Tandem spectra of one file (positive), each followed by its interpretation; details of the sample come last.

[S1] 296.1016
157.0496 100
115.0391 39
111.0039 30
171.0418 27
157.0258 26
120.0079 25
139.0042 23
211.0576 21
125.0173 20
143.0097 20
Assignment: Low-mass fragments fit 157.0496 C7H9O4+, 115.0391 C5H7O3+. Observed at 4.9 min.

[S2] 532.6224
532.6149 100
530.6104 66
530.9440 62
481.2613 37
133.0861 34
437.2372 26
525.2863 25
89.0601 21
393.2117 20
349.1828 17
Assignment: Low-mass fragments fit 133.0861 C6H13O3+, 89.0601 C4H9O2+. Observed at 4.6 min.

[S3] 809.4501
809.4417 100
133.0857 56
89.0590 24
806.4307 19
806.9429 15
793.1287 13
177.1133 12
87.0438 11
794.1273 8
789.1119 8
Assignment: Low-mass fragments fit 133.0857 C6H13O3+, 87.0438 C4H7O2+. Observed at 4.7 min.

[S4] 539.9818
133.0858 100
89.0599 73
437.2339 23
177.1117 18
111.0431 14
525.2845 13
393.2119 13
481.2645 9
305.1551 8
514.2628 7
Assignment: Low-mass fragments fit 133.0858 C6H13O3+, 89.0599 C4H9O2+. Observed at 4.6 min.

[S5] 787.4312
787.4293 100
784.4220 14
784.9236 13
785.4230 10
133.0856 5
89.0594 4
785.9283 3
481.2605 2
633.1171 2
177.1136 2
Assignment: Low-mass fragments fit 89.0594 C4H9O2+. Observed at 4.6 min.

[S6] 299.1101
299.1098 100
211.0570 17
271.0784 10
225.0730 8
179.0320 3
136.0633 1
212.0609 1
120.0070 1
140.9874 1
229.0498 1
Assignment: Tentatively Triethyl citrate, CCOC(=O)CC(O)(CC(=O)OCC)C(=O)OCC (C12H20O7, [M+Na]+). This scan alone may not settle the call. Observed at 4.8 min.
Possible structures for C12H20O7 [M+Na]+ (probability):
0.54 Triethyl citrate, CCOC(=O)CC(O)(CC(=O)OCC)C(=O)OCC
0.46 other

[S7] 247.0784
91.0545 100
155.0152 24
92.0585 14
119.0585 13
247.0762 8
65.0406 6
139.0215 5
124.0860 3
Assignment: Formula candidates: C14H15O2S+ (43% of fragment height). Low-mass fragments fit 91.0545 C7H7+. Observed at 6.2 min.

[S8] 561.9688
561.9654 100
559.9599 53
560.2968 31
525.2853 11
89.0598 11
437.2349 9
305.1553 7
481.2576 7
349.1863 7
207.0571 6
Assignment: Low-mass fragments fit 89.0598 C4H9O2+. Observed at 4.6 min.

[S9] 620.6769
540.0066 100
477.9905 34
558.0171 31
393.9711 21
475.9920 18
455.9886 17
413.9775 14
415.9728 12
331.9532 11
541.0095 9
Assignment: Reads as inorganic or metal-containing ion. Observed at 4.8 min.

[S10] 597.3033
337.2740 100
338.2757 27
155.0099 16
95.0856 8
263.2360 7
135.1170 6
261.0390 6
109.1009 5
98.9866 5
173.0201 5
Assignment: Tentatively the lipid LPI 18:2 (C27H49O12P, [M+H]+). Observed at 6.8 min.

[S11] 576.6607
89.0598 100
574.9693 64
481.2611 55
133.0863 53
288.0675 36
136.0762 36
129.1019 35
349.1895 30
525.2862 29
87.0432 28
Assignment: Low-mass fragments fit 136.0762 C8H10NO+, 133.0863 C6H13O3+, 89.0598 C4H9O2+. Observed at 4.7 min.

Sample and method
Study organism: Acinonyx jubatus
MS platform: maXis
Sample: method: C18 positive ESI maXis; material: denamarin
Dataset: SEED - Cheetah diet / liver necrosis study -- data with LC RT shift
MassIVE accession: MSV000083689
